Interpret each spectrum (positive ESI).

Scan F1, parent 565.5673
strong (>30%): 282.280 [C18H36NO+] 283.283 310.310 [C20H40NO+] 565.567 [precursor]
medium (5-30%): 233.064 261.129 299.310 [C18H39N2O+] 309.324 [C20H41N2+] 310.377 310.661 322.867 327.337 [C20H43N2O+] 328.340 340.863 399.836 401.871 481.729 498.803 500.746 521.894
weak (<5%): 284.834 327.779
Interpretation: Tentatively N-[2-(hexadecanoylamino)ethyl]octadecanamide, CCCCCCCCCCCCCCCCCC(=O)NCCNC(=O)CCCCCCCCCCCCCCC or a related isomer (C36H72N2O2, [M+H]+). A better scan would help confirm this. RT = 520 s.
Possible structures for C36H72N2O2 [M+H]+ (probability): N-[2-(hexadecanoylamino)ethyl]octadecanamide, CCCCCCCCCCCCCCCCCC(=O)NCCNC(=O)CCCCCCCCCCCCCCC (0.69) | other (0.31)

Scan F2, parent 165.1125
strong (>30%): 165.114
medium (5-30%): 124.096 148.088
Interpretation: Ion formula probably C8H13N4+. A better scan would help confirm this. RT = 556 s

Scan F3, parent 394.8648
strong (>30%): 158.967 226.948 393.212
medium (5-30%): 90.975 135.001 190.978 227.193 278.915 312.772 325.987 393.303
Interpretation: Reads as inorganic or metal-containing ion. RT = 557 s

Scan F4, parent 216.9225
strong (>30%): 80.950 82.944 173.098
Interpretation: Likely salt cluster ion: C2O2ClF3Na3+. A better scan would help confirm this. RT = 562 s

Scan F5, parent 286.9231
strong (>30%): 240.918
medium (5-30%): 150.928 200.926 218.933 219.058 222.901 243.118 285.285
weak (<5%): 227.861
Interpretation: Reads as inorganic or metal-containing ion. A better scan would help confirm this. RT = 563 s

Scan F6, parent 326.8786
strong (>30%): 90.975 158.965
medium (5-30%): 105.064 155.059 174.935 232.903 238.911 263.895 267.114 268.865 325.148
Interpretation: Reads as inorganic or metal-containing ion. A better scan would help confirm this. RT = 563 s

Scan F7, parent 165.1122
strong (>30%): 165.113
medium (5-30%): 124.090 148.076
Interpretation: Ion formula probably C8H13N4+. A better scan would help confirm this. RT = 564 s

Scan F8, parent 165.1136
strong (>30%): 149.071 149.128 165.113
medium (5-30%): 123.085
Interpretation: The ion is C8H13N4+. A better scan would help confirm this. RT = 566 s

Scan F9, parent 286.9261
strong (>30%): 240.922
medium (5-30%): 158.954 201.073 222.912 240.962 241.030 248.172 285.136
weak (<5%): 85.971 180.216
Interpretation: Reads as inorganic or metal-containing ion. A better scan would help confirm this. RT = 567 s

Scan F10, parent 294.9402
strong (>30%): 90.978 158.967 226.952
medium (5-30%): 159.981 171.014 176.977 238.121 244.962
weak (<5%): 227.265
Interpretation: Likely salt cluster ion: C4O4F6Na3+. RT = 571 s

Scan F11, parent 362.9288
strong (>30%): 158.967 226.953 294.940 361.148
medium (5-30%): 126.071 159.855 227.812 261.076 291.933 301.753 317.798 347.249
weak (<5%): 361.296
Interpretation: Reads as inorganic or metal-containing ion. A better scan would help confirm this. RT = 571 s

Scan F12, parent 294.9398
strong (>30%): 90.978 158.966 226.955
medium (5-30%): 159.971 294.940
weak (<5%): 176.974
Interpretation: Likely salt cluster ion: C4O4F6Na3+. RT = 575 s

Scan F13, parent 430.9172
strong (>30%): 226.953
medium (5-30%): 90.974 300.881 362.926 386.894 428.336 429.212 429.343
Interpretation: Reads as inorganic or metal-containing ion. RT = 580 s

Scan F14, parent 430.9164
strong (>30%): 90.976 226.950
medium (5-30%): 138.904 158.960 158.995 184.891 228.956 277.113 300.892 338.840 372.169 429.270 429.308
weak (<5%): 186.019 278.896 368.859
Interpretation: Reads as inorganic or metal-containing ion. RT = 582 s

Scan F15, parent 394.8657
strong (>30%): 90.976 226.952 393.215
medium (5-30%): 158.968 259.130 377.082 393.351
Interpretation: Reads as inorganic or metal-containing ion. RT = 588 s

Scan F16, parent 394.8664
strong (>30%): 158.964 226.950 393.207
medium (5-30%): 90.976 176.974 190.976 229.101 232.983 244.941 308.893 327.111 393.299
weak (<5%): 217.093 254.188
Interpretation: Reads as inorganic or metal-containing ion. RT = 589 s

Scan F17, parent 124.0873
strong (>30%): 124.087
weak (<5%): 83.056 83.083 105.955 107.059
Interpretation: Ion C6H10N3+, likely [M+H]+ of C6H9N3; structure open. RT = 593 s

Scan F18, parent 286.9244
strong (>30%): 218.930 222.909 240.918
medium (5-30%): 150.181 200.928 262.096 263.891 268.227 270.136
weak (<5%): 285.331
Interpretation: Reads as inorganic or metal-containing ion. RT = 595 s

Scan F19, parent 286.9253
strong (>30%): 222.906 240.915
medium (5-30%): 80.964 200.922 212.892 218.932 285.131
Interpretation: Reads as inorganic or metal-containing ion. RT = 596 s

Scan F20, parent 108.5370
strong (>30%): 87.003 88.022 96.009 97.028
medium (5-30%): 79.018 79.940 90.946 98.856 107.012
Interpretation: Reads as inorganic or metal-containing ion. A better scan would help confirm this. RT = 600 s

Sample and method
Sample origin: Homo sapiens
Mass spectrometer: maXis
Clinical group: healthy
Extract: ethanol-water 1:1
Material: facial skin swab
Method: C18 reverse phase, ESI positive, maXis
Title: Shiseido skin samples
Tags: skin, beauty products
